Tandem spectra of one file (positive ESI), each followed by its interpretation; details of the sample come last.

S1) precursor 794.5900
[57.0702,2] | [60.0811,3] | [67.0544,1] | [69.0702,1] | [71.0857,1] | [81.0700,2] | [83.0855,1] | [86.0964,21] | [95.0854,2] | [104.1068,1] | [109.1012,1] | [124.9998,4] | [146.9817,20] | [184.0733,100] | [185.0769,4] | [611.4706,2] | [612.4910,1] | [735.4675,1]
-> A weak lead: PC O-34:1;O3, C42H84NO10P, [M+H]+. RT = 5.9 min.
Peak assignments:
  184.0733: C5H15NO4P+
  124.9998: C2H6O4P+
  86.0964: C5H12N+

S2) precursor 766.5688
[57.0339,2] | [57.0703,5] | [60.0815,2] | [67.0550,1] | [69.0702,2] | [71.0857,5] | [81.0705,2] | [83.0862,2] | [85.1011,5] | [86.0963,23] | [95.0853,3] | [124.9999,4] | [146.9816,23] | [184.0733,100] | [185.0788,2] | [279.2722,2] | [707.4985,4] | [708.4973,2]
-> Ion formula probably C44H81NO7P+. RT = 5.9 min.
Peak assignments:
  707.4985: C41H72O7P+ loss of C3H9N
  184.0733: C5H15NO4P+
  86.0963: C5H12N+
  85.1011: C6H13+
  71.0857: C5H11+
  57.0703: C4H9+

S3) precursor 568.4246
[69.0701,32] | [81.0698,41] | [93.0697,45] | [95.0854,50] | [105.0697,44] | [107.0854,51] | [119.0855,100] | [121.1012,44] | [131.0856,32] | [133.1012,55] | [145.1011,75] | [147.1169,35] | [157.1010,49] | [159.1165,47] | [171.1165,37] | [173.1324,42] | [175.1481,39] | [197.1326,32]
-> By mass alone: 173.1324 C13H17+, 171.1165 C13H15+, 159.1165 C12H15+, 157.1010 C12H13+, 147.1169 C11H15+, 145.1011 C11H13+, 133.1012 C10H13+, 131.0856 C10H11+, 121.1012 C9H13+, 119.0855 C9H11+, 107.0854 C8H11+, 105.0697 C8H9+, 95.0854 C7H11+, 93.0697 C7H9+, 81.0698 C6H9+, 69.0701 C5H9+. RT = 5.8 min

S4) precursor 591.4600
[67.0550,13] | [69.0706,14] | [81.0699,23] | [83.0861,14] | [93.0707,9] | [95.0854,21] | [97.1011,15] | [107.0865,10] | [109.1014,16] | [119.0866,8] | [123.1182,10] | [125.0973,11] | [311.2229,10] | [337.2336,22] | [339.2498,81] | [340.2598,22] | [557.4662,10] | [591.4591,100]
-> Ion formula probably C36H63O6+. A better scan would help confirm this. RT = 5.9 min.
Peak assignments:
  591.4591: precursor
  311.2229: C18H31O4+
  109.1014: C8H13+
  107.0865: C8H11+
  97.1011: C7H13+
  95.0854: C7H11+
  93.0707: C7H9+
  83.0861: C6H11+
  81.0699: C6H9+
  69.0706: C5H9+
  67.0550: C5H7+

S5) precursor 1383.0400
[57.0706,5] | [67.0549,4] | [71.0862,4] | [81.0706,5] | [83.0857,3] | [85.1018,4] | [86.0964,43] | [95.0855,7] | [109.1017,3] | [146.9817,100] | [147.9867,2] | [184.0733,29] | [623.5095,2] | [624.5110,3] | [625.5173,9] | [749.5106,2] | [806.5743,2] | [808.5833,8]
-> By mass alone: 95.0855 C7H11+, 86.0964 C5H12N+, 81.0706 C6H9+. RT = 5.8 min

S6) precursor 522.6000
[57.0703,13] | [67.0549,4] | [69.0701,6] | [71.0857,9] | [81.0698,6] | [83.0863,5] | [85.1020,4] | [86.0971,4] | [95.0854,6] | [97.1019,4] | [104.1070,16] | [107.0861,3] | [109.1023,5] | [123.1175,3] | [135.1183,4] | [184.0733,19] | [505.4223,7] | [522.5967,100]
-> By mass alone: 123.1175 C9H15+, 107.0861 C8H11+, 104.1070 C5H14NO+, 97.1019 C7H13+, 95.0854 C7H11+, 86.0971 C5H12N+, 85.1020 C6H13+, 83.0863 C6H11+, 81.0698 C6H9+, 71.0857 C5H11+, 69.0701 C5H9+, 67.0549 C5H7+, 57.0703 C4H9+. RT = 5.9 min

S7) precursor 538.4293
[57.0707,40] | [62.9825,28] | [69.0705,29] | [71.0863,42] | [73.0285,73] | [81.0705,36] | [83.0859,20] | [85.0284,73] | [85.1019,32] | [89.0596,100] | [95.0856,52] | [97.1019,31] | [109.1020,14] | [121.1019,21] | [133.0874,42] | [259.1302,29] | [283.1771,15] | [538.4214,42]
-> C28H60NO8+; most likely C28H56O8 as [M+NH4]+. No structure assigned. A better scan would help confirm this. RT = 5.8 min.
Peak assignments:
  283.1771: C15H25NO4+•
  121.1019: C9H13+
  109.1020: C8H13+
  97.1019: C7H13+
  95.0856: C7H11+
  85.1019: C6H13+
  85.0284: C4H5O2+
  83.0859: C6H11+
  81.0705: C6H9+
  73.0285: C3H5O2+
  71.0863: C5H11+
  69.0705: C5H9+
  57.0707: C4H9+
Possible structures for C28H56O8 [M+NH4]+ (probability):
  CCCCCCCCCCCCCCCC(=O)OCCOCCOCCOCCOCCOCCO 0.11
  none of these 0.89

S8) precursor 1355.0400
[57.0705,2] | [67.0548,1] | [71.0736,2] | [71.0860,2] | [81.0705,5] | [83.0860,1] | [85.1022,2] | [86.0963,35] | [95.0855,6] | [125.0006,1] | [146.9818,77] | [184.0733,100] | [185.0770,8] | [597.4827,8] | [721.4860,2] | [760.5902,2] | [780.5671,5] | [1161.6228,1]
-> By mass alone: 95.0855 C7H11+, 86.0963 C5H12N+. RT = 5.8 min

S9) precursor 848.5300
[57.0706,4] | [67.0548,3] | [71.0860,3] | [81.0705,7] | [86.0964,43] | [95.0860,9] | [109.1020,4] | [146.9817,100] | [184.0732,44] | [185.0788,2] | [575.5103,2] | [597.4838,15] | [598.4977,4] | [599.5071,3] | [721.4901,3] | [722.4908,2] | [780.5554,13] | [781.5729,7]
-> By mass alone: 95.0860 C7H11+, 86.0964 C5H12N+, 81.0705 C6H9+. RT = 5.9 min

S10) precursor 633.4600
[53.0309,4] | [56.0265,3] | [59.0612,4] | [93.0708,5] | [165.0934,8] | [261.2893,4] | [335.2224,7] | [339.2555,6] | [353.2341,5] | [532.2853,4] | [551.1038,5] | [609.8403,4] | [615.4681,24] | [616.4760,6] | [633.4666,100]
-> By mass alone: 93.0708 C7H9+, 59.0612 C2H7N2+. RT = 5.8 min

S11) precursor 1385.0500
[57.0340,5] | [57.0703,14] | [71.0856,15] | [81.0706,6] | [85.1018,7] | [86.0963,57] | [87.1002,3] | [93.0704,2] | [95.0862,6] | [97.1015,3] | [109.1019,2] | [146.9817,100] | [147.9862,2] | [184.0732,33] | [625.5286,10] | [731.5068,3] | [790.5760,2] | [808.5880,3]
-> By mass alone: 95.0862 C7H11+, 86.0963 C5H12N+, 85.1018 C6H13+, 81.0706 C6H9+, 71.0856 C5H11+, 57.0703 C4H9+. RT = 5.8 min

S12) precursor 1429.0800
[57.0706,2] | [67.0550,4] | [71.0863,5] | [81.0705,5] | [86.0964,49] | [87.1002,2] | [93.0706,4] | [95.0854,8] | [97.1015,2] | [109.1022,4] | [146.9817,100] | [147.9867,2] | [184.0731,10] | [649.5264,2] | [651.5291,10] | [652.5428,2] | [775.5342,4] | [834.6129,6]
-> By mass alone: 95.0854 C7H11+, 86.0964 C5H12N+, 71.0863 C5H11+. RT = 5.8 min

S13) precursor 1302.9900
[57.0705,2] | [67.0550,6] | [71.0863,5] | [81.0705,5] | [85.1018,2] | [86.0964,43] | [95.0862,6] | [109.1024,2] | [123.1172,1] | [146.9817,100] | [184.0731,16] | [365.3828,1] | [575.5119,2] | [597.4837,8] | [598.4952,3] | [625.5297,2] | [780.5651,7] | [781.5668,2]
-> By mass alone: 95.0862 C7H11+, 86.0964 C5H12N+, 67.0550 C5H7+. RT = 5.8 min

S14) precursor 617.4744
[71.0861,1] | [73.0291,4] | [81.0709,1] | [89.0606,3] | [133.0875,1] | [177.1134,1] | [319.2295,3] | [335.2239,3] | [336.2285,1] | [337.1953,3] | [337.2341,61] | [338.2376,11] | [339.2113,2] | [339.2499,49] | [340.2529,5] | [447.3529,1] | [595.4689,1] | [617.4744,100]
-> Ion formula probably C36H66NaO6+. RT = 5.9 min.
Peak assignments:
  617.4744: precursor
  339.2499: C18H36NaO4+
  337.2341: C18H34NaO4+
  335.2239: C20H31O4+
  73.0291: C3H5O2+

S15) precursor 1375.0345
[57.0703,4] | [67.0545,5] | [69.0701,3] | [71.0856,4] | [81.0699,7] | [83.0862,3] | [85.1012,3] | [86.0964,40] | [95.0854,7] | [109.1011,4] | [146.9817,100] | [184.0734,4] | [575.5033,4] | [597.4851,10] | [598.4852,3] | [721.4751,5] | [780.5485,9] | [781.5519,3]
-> By mass alone: 95.0854 C7H11+, 86.0964 C5H12N+, 81.0699 C6H9+. RT = 5.9 min

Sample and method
Species: Homo sapiens
Acquired on: Q Exactive
Study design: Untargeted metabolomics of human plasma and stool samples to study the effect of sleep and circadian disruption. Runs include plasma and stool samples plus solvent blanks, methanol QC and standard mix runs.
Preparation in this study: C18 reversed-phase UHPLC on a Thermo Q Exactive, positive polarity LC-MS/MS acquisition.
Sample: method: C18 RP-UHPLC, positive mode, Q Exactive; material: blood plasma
Title: ONR HumanStudy
